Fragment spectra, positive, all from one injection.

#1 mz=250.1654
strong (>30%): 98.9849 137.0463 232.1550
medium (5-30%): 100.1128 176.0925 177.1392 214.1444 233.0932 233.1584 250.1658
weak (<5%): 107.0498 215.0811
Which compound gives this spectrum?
Ion C11H24NO5+, likely [M+H]+ of C11H23NO5; structure open. This scan alone may not settle the call. (p = 0.89). Elutes at 2.5 min.

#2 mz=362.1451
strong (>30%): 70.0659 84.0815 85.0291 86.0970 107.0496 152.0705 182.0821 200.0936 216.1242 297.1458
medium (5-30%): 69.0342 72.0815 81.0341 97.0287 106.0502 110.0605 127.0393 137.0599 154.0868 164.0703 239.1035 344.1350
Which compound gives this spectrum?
Ion C15H24NO9+, likely [M+H]+ of C15H23NO9; structure open. (p = 0.84). Elutes at 3.0 min.

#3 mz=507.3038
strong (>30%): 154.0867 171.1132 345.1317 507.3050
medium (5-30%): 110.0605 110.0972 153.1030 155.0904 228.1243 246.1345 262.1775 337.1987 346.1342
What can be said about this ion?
By mass alone: 171.1132 C8H15N2O2+, 154.0867 C8H12NO2+, 110.0972 C7H12N+. Elutes at 2.7 min.

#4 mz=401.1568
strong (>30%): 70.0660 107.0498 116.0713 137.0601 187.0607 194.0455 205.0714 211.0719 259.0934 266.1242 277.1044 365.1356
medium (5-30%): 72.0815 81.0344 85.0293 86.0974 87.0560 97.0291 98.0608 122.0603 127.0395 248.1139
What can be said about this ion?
Candidate ion formulas, none certain: C17H25N2O9+ 0.30. Neutral losses: 2 H2O to 365.1356. By mass alone: 116.0713 C5H10NO2+, 107.0498 C7H7O+, 70.0660 C4H8N+. Often a marker: 70.0660 (proline immonium); isomers are possible. Elutes at 2.9 min.

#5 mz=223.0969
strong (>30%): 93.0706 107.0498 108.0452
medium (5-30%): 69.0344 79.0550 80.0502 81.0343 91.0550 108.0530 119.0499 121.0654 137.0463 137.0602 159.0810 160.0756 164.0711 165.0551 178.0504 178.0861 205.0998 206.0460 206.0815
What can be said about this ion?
Main product ions: 165.0551 C9H9O3+, 159.0810 C11H11O+, 121.0654 C8H9O+, 107.0498 C7H7O+, 93.0706 C7H9+, 69.0344 C4H5O+. Ion C12H15O4+, likely [M+H]+ of C12H14O4; structure open. (p = 0.83). Elutes at 3.0 min.

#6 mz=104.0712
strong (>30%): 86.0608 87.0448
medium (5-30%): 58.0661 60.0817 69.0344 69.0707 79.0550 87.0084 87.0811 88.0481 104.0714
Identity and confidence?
Peaks explained: 87.0448 C4H7O2+, 86.0608 C4H8NO+, 69.0344 C4H5O+, 58.0661 C3H8N+. [M+H]+ of C4H9NO2; best candidate, uncertain: gamma-Aminobutyric acid, NCCCC(=O)O. Class: Carboxylic acids and derivatives. (p = 0.53). Elutes at 2.4 min.
Candidates for C4H9NO2 [M+H]+, with the chance of each: gamma-Aminobutyric acid, NCCCC(=O)O: 0.53 | none of these: 0.47

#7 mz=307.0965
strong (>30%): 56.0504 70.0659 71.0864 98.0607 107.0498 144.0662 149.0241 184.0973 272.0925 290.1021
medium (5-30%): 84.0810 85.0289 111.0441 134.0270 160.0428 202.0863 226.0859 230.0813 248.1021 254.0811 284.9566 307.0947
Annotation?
By mass alone: 144.0662 C6H10NO3+, 107.0498 C7H7O+, 98.0607 C5H8NO+. Elutes at 2.1 min.

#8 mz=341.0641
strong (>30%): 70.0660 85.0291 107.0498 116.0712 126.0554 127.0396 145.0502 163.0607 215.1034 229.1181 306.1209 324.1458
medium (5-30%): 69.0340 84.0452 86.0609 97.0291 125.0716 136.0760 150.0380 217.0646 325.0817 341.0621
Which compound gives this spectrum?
By mass alone: 127.0396 C6H7O3+, 85.0291 C4H5O2+, 70.0660 C4H8N+. Often a marker: 70.0660 (proline immonium); isomers are possible. Elutes at 1.8 min.

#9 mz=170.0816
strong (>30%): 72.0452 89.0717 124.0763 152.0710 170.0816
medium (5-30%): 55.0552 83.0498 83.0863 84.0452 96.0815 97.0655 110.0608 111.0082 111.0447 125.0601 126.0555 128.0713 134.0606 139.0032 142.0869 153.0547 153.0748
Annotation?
Assigned ions: 152.0710 C8H10NO2+, 124.0763 C7H10NO+, 72.0452 C3H6NO+. The ion is C8H12NO3+. (p = 0.98). Elutes at 1.8 min.

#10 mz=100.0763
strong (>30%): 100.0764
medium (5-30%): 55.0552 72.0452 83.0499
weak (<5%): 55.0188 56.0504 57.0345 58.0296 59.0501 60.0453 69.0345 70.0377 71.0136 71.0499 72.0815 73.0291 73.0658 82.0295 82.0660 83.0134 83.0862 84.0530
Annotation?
Neutral losses: NH3 to 83.0499, H2O to 82.0660, C2H4 to 72.0452, CH3NO to 55.0552. By mass alone: 83.0499 C5H7O+, 82.0660 C5H8N+, 72.0452 C3H6NO+. Elutes at 2.7 min.

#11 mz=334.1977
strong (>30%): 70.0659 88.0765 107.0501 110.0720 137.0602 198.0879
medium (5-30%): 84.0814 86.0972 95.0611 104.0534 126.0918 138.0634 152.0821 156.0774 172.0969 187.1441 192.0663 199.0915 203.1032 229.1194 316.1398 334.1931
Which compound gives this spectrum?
Candidate ion formulas, none certain: C14H28N3O6+ 0.26. By mass alone: 110.0720 C5H8N3+, 88.0765 C4H10NO+, 70.0659 C4H8N+. Often a marker: 110.0720 (histidine immonium), 70.0659 (proline immonium); isomers are possible. Elutes at 2.2 min.

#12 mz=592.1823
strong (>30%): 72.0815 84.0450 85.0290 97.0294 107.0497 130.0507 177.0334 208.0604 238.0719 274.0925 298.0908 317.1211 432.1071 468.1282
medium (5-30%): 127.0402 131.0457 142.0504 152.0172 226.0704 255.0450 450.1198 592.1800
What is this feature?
By mass alone: 130.0507 C5H8NO3+, 107.0497 C7H7O+, 97.0294 C5H5O2+. Elutes at 2.0 min.

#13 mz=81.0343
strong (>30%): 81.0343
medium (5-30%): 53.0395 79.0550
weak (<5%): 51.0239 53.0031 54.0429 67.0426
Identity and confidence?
Neutral losses: CO to 53.0395. Elutes at 2.9 min.

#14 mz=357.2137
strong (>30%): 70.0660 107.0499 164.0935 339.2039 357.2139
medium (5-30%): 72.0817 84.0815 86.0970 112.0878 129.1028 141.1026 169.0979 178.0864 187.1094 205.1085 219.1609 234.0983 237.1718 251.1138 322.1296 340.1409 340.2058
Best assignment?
Neutral losses: H2O to 339.2039. By mass alone: 164.0935 C7H10N5+, 107.0499 C7H7O+, 70.0660 C4H8N+. Often a marker: 70.0660 (proline immonium); isomers are possible. Elutes at 2.7 min.

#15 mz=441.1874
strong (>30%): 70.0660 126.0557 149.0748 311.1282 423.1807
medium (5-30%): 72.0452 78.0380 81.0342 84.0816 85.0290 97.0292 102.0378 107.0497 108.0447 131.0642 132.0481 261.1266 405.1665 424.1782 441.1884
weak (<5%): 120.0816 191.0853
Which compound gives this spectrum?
Tentative composition C20H29N2O9+. The call may need more than this one scan. Elutes at 2.4 min.

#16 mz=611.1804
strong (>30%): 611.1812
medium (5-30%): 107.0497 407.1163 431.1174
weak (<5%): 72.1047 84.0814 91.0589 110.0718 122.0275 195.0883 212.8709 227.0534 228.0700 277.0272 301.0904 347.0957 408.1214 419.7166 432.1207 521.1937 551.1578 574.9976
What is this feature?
Ion C22H36NaO18+, likely [M+Na]+ of C22H36O18; structure open. Elutes at 2.6 min.

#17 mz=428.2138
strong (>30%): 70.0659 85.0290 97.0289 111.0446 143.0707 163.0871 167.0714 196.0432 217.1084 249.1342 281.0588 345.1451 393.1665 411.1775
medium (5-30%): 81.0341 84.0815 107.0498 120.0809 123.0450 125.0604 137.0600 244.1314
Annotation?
The ion is C17H34NO11+. This scan alone may not settle the call. (p = 0.92). Elutes at 2.6 min.

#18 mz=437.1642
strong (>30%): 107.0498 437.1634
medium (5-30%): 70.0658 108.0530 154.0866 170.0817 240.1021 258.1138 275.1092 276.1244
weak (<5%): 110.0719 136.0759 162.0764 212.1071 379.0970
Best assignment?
By mass alone: 154.0866 C8H12NO2+, 107.0498 C7H7O+, 70.0658 C4H8N+. Elutes at 2.0 min.

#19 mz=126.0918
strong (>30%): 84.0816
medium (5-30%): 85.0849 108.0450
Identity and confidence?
Tentative composition C7H12NO+. (p = 0.89). Elutes at 2.3 min.

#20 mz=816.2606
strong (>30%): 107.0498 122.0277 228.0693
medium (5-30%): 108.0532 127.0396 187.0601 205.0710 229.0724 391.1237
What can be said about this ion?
By mass alone: 127.0396 C6H7O3+, 107.0498 C7H7O+. Elutes at 2.6 min.

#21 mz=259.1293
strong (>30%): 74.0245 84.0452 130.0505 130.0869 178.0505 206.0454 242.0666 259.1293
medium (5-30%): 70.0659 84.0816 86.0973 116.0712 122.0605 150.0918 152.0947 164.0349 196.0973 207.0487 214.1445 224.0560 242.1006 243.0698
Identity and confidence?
Ion C11H19N2O5+, likely [M+H]+ of C11H18N2O5; structure open. (p = 0.88). Elutes at 1.9 min.

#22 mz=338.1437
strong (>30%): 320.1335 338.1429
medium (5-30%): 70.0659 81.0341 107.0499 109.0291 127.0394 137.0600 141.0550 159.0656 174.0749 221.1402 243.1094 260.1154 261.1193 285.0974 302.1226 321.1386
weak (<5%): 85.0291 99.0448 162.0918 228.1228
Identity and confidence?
Tentative composition C16H21N2O6+. The selected precursor is its M+1 isotope peak. Elutes at 3.0 min.

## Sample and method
Organism: Cyrtopodium glutiniferum
Instrument: Q Exactive Plus
Study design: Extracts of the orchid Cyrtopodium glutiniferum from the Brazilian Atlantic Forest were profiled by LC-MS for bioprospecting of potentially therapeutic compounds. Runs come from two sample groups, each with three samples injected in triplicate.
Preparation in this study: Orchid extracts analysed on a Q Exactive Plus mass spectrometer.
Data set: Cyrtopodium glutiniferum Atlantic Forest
